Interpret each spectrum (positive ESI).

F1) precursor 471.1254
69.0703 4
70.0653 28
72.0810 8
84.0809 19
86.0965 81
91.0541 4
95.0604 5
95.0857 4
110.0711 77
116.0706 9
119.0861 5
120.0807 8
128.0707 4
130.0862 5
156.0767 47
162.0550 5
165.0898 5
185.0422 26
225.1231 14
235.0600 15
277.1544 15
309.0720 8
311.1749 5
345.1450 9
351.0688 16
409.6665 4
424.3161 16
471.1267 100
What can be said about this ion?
Tentative formulas, best first: C20H19N6O8+, score 0.10. Mass differences fit C6H10O5 to 309.0720. By mass alone: 156.0767 C6H10N3O2+, 130.0862 C6H12NO2+, 128.0707 C6H10NO2+, 120.0807 C8H10N+, 119.0861 C9H11+, 116.0706 C5H10NO2+, 110.0711 C5H8N3+, 95.0857 C7H11+, 95.0604 C5H7N2+, 91.0541 C7H7+, 86.0965 C5H12N+, 84.0809 C5H10N+, 72.0810 C4H10N+, 70.0653 C4H8N+, 69.0703 C5H9+. Eluted at 203 s.

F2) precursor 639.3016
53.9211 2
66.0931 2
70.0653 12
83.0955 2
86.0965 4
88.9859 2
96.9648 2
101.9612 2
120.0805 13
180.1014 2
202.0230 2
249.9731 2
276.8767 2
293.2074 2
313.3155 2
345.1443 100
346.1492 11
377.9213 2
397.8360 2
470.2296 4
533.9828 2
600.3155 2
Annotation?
By mass alone: 120.0805 C8H10N+, 70.0653 C4H8N+. Eluted at 227 s.

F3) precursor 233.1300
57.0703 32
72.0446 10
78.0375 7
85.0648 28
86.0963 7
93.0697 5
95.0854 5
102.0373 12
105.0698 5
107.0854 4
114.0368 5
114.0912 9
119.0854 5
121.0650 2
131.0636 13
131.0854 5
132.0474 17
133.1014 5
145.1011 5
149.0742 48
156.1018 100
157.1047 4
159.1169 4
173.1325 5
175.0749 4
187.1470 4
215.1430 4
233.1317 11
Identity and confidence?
By mass alone: 156.1018 C8H14NO2+, 145.1011 C11H13+, 114.0912 C6H12NO+, 93.0697 C7H9+, 86.0963 C5H12N+, 85.0648 C5H9O+, 72.0446 C3H6NO+, 57.0703 C4H9+. Eluted at 226 s.

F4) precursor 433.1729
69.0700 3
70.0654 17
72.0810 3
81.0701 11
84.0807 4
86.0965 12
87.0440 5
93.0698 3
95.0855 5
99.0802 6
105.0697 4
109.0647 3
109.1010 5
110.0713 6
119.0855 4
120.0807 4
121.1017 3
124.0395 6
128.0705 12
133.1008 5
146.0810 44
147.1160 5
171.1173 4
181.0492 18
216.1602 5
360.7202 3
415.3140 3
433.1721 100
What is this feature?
Tentatively COc1cc(C=CC(=O)NCCCCNC(=O)C=Cc2ccc(O)cc2)ccc1O (C23H26N2O5, [M+Na]+). Likely class: Cinnamic acids and derivatives. This ion alone may not settle the call. Estimated probability 0.63. Eluted at 226 s.
Assigned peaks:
  433.1721: C23H26N2NaO5+ precursor
  181.0492: C9H9O4+
  171.1173: C13H15+
  147.1160: C11H15+
  146.0810: C6H12NO3+
  133.1008: C10H13+
  128.0705: C6H10NO2+
  124.0395: C6H6NO2+
  121.1017: C9H13+
  120.0807: C8H10N+
  119.0855: C9H11+
  109.1010: C8H13+
  109.0647: C7H9O+
  105.0697: C8H9+
  99.0802: C6H11O+
  95.0855: C7H11+
  93.0698: C7H9+
  87.0440: C4H7O2+
  86.0965: C5H12N+
  84.0807: C5H10N+
  81.0701: C6H9+
  72.0810: C4H10N+
  70.0654: C4H8N+
  69.0700: C5H9+

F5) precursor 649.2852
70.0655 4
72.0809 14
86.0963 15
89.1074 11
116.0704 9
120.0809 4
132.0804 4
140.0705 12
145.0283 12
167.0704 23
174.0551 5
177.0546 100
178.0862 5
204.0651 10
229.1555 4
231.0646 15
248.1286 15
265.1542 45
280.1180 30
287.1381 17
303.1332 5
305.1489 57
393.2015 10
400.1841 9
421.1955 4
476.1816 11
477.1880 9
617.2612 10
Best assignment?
By mass alone: 140.0705 C7H10NO2+, 116.0704 C5H10NO2+, 89.1074 C4H13N2+, 86.0963 C5H12N+, 72.0809 C4H10N+. Eluted at 225 s.

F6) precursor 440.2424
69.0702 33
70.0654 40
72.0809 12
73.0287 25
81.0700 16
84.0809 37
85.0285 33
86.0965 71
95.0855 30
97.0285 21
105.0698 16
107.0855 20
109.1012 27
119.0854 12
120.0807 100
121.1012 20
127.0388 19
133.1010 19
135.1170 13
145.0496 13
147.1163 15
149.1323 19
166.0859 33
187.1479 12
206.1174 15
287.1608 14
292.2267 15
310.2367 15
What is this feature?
Tentative formulas, best first: C26H34NO5+, score 0.86. If C26H34NO5+: peaks explained: 292.2267 C18H30NO2+, 206.1174 C12H16NO2+, 187.1479 C14H19+, 166.0859 C9H12NO2+, 149.1323 C11H17+, 147.1163 C11H15+, 145.0496 C6H9O4+, 135.1170 C10H15+, 133.1010 C10H13+, 127.0388 C6H7O3+, 121.1012 C9H13+, 120.0807 C8H10N+, 119.0854 C9H11+, 109.1012 C8H13+, 107.0855 C8H11+, 105.0698 C8H9+, 97.0285 C5H5O2+, 95.0855 C7H11+, 86.0965 C5H12N+, 85.0285 C4H5O2+, 84.0809 C5H10N+, 81.0700 C6H9+, 73.0287 C3H5O2+, 72.0809 C4H10N+, 70.0654 C4H8N+, 69.0702 C5H9+. Eluted at 208 s.

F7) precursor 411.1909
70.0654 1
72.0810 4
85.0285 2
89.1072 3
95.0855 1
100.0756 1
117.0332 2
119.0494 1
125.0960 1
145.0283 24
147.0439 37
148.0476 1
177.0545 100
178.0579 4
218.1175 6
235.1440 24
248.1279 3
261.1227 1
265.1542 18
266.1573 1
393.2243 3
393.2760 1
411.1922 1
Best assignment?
[M+H]+ of C23H26N2O5, probably COc1cc(C=CC(=O)NCCCCNC(=O)C=Cc2ccc(O)cc2)ccc1O. Likely class: Cinnamic acids and derivatives. Estimated probability 0.73. Eluted at 224 s.
Assigned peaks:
  411.1922: C23H27N2O5+ precursor
  265.1542: C14H21N2O3+ loss of C9H6O2
  235.1440: C13H19N2O2+ loss of C10H8O3
  218.1175: C13H16NO2+ loss of C10H11NO3
  177.0545: C10H9O3+ feruloyl acylium
  147.0439: C9H7O2+ coumaroyl acylium
  145.0283: C9H5O2+
  72.0810: C4H10N+
Structure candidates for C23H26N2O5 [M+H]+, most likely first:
  0.73 COc1cc(C=CC(=O)NCCCCNC(=O)C=Cc2ccc(O)cc2)ccc1O
  0.04 Coumaroyl feruloylputrescine, COc1cc(C=CC(=O)N(CCCCN)C(=O)C=Cc2ccc(O)cc2)ccc1O
  0.23 other

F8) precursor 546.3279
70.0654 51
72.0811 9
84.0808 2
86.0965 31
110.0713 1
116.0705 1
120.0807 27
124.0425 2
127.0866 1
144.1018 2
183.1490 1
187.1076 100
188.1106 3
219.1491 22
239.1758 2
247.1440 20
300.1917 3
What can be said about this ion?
C28H44N5O6+; most likely C28H43N5O6 as [M+H]+. No structure assigned. Estimated probability 0.89. Eluted at 194 s.
Assigned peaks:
  247.1440: C14H19N2O2+
  219.1491: C13H19N2O+
  187.1076: C8H15N2O3+
  120.0807: C8H10N+
  86.0965: C5H12N+
  72.0811: C4H10N+
  70.0654: C4H8N+

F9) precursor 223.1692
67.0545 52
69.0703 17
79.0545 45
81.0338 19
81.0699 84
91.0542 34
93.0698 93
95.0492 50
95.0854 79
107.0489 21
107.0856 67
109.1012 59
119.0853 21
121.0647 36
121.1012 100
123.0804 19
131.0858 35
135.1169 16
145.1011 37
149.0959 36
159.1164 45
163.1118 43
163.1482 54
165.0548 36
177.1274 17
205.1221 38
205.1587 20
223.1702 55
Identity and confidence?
Mass differences fit H2O to 205.1587, C2H6O to 177.1274, C2H4O2 to 163.1482. By mass alone: 163.1482 C12H19+, 163.1118 C11H15O+, 149.0959 C10H13O+, 135.1169 C10H15+, 123.0804 C8H11O+, 121.1012 C9H13+, 121.0647 C8H9O+, 119.0853 C9H11+, 109.1012 C8H13+, 107.0856 C8H11+, 107.0489 C7H7O+, 95.0854 C7H11+, 95.0492 C6H7O+, 93.0698 C7H9+, 91.0542 C7H7+, 81.0699 C6H9+, 81.0338 C5H5O+, 79.0545 C6H7+, 69.0703 C5H9+, 67.0545 C5H7+. Eluted at 199 s.

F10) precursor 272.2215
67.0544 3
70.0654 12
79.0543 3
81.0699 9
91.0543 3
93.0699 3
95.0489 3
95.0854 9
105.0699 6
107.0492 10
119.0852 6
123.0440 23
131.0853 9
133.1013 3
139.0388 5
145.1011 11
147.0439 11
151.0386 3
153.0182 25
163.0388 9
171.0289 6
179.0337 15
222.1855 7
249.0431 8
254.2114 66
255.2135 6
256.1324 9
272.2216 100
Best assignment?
Best ion formula, uncertain: C15H30NO3+. Estimated probability 0.74. Eluted at 196 s.
Assigned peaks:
  272.2216: C15H30NO3+ precursor
  254.2114: C15H28NO2+ loss of H2O
  222.1855: C14H24NO+ loss of CH6O2
  145.1011: C11H13+ loss of C4H17NO3
  133.1013: C10H13+ loss of C5H17NO3
  131.0853: C10H11+ loss of C5H19NO3
  123.0440: C7H7O2+ loss of C8H23NO
  119.0852: C9H11+ loss of C6H19NO3
  107.0492: C7H7O+ loss of C8H23NO2
  105.0699: C8H9+ loss of C7H21NO3
  95.0854: C7H11+ loss of C8H19NO3
  95.0489: C6H7O+ loss of C9H23NO2
  93.0699: C7H9+ loss of C8H21NO3
  91.0543: C7H7+ loss of C8H23NO3
  81.0699: C6H9+ loss of C9H21NO3
  79.0543: C6H7+ loss of C9H23NO3
  70.0654: C4H8N+
  67.0544: C5H7+

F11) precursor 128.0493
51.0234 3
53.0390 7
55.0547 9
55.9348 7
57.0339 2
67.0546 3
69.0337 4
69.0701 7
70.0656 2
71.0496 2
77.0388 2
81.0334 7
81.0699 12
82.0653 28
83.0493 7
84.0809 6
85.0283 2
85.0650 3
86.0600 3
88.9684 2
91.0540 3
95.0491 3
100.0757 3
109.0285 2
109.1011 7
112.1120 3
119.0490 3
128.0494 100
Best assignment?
The ion is C9H6N+. This ion alone may not settle the call. Eluted at 192 s.

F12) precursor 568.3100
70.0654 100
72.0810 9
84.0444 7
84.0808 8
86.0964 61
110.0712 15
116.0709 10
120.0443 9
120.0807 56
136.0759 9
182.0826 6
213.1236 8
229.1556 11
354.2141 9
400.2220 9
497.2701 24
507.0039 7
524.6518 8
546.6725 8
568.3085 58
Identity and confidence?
C28H43N5NaO6+; most likely C28H43N5O6 as [M+Na]+. No structure assigned. Likely class: Polypeptides. This ion alone may not settle the call. Estimated probability 0.83. Eluted at 194 s.
Assigned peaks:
  568.3085: C28H43N5NaO6+ precursor
  229.1556: C14H22NaO+
  213.1236: C10H17N2O3+
  136.0759: C8H10NO+
  120.0807: C8H10N+
  120.0443: C7H6NO+
  116.0709: C5H10NO2+
  110.0712: C5H8N3+
  86.0964: C5H12N+
  84.0808: C5H10N+
  84.0444: C4H6NO+
  72.0810: C4H10N+
  70.0654: C4H8N+

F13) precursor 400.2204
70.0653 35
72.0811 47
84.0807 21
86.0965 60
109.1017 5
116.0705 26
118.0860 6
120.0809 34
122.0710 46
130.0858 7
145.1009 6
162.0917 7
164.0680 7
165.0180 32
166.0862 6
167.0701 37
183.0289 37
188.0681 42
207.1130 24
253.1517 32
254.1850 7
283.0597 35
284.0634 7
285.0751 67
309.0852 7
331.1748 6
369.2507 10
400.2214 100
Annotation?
The ion is C20H31N3NaO4+. Likely class: Polypeptides. This ion alone may not settle the call. Estimated probability 0.94. Eluted at 191 s.
Assigned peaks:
  400.2214: C20H31N3NaO4+ precursor
  253.1517: C11H22N2NaO3+ loss of C9H9NO
  207.1130: C11H15N2O2+ loss of C9H16NNaO2
  188.0681: C9H11NNaO2+
  183.0289: C9H6NNaO2+•
  167.0701: C9H11O3+
  166.0862: C9H12NO2+
  165.0180: C8H5O4+
  164.0680: C7H11NNaO2+
  162.0917: C10H12NO+
  145.1009: C11H13+
  130.0858: C6H12NO2+
  122.0710: C6H8N3+
  120.0809: C8H10N+
  118.0860: C5H12NO2+
  116.0705: C5H10NO2+
  109.1017: C8H13+
  86.0965: C5H12N+
  84.0807: C5H10N+
  72.0811: C4H10N+
  70.0653: C4H8N+

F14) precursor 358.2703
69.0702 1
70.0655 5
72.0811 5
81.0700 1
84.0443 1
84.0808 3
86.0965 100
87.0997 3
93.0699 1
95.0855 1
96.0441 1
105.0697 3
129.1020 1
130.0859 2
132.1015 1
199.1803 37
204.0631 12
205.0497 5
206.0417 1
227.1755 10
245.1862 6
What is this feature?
C18H36N3O4+; most likely C18H35N3O4 as [M+H]+. No structure assigned. Estimated probability 0.97. Eluted at 189 s.
Assigned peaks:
  245.1862: C12H25N2O3+ loss of C6H11NO
  227.1755: C12H23N2O2+ loss of C6H13NO2
  199.1803: C11H23N2O+ loss of C7H13NO3
  86.0965: C5H12N+
  72.0811: C4H10N+
  70.0655: C4H8N+
Structure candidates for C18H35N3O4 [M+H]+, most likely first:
  0.15 Leu-leu-leu, CC(C)CC(N)C(=O)NC(CC(C)C)C(=O)NC(CC(C)C)C(=O)O
  0.04 Ile-Ile-Ile, CCC(C)C(N)C(=O)NC(C(=O)NC(C(=O)O)C(C)CC)C(C)CC
  0.81 other

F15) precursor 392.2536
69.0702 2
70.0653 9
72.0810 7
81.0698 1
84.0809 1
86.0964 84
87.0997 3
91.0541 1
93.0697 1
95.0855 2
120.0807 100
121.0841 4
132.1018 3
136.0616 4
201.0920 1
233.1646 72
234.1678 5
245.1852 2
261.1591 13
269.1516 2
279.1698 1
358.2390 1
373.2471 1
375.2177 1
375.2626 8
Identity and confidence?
[M+H]+ of C21H33N3O4; a weak lead is Phe-Leu-Ile, CCC(C)C(NC(=O)C(CC(C)C)NC(=O)C(N)Cc1ccccc1)C(=O)O or something close to it. Likely class: Polypeptides. Estimated probability 0.52. Eluted at 205 s.
Assigned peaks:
  261.1591: C15H21N2O2+ loss of C6H13NO2
  233.1646: C14H21N2O+ loss of C7H13NO3
  120.0807: C8H10N+
  86.0964: C5H12N+
  72.0810: C4H10N+
  70.0653: C4H8N+

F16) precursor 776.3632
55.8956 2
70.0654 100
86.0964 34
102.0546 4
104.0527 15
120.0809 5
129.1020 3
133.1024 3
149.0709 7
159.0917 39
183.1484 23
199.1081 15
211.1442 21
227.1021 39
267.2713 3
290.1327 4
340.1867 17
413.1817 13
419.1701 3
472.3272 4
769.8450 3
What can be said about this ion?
By mass alone: 159.0917 C10H11N2+, 120.0809 C8H10N+, 86.0964 C5H12N+, 70.0654 C4H8N+. Eluted at 204 s.

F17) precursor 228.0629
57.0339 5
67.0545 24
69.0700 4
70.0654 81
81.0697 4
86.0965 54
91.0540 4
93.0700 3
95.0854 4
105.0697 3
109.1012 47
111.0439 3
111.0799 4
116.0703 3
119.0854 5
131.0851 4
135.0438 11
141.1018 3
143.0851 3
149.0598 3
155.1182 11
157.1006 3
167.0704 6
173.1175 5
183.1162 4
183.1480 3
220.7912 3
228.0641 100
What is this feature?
By mass alone: 119.0854 C9H11+, 86.0965 C5H12N+, 70.0654 C4H8N+, 67.0545 C5H7+, 57.0339 C3H5O+. Eluted at 192 s.

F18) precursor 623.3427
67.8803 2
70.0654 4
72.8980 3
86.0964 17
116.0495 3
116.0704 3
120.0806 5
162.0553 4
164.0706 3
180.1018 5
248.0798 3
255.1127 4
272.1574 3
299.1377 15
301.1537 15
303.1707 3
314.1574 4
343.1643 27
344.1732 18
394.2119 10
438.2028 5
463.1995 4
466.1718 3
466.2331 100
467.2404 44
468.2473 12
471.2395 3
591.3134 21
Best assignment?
Best ion formula, uncertain: C34H47N4O7+. Estimated probability 0.66. Eluted at 225 s.
Assigned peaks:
  468.2473: C26H34N3O5+ loss of C8H13NO2
  467.2404: C26H33N3O5+•
  466.2331: C26H32N3O5+ loss of C8H15NO2
  438.2028: C24H28N3O5+ loss of C10H19NO2
  394.2119: C23H28N3O3+
  344.1732: C19H24N2O4+•
  343.1643: C19H23N2O4+
  301.1537: C17H21N2O3+
  299.1377: C17H19N2O3+
  180.1018: C10H14NO2+
  120.0806: C8H10N+
  86.0964: C5H12N+

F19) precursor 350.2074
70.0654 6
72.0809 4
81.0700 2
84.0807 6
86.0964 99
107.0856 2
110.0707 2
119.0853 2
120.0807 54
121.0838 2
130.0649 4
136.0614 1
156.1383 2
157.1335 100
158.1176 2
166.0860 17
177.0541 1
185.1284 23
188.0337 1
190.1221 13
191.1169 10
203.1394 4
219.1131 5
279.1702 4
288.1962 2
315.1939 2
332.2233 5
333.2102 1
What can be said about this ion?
C18H28N3O4+; most likely C18H27N3O4 as [M+H]+. No structure assigned. Estimated probability 0.98. Eluted at 183 s.
Assigned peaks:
  219.1131: C12H15N2O2+ loss of C6H13NO2
  191.1169: C11H15N2O+ loss of C7H13NO3
  190.1221: C12H16NO+ loss of C6H12N2O3
  185.1284: C9H17N2O2+ loss of C9H11NO2
  166.0860: C9H12NO2+ loss of C9H16N2O2
  157.1335: C8H17N2O+ loss of C10H11NO3
  120.0807: C8H10N+
  86.0964: C5H12N+
  84.0807: C5H10N+
  70.0654: C4H8N+
Structure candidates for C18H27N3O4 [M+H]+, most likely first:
  0.08 Ala-Ile-Phe, CCC(C)C(NC(=O)C(C)N)C(=O)NC(Cc1ccccc1)C(=O)O
  0.05 Leu-Ala-Phe, CC(C)CC(N)C(=O)NC(C)C(=O)NC(Cc1ccccc1)C(=O)O
  0.87 other

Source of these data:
Organism or sample type: Homo sapiens
Mass spectrometer: Q Exactive
Preparation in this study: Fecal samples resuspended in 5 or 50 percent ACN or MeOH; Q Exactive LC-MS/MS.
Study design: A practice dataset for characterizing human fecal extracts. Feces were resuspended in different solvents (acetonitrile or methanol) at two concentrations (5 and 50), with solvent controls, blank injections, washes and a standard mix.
Sample metadata: material: feces; extract: 50% methanol
Title: Fecal characterization test dataset
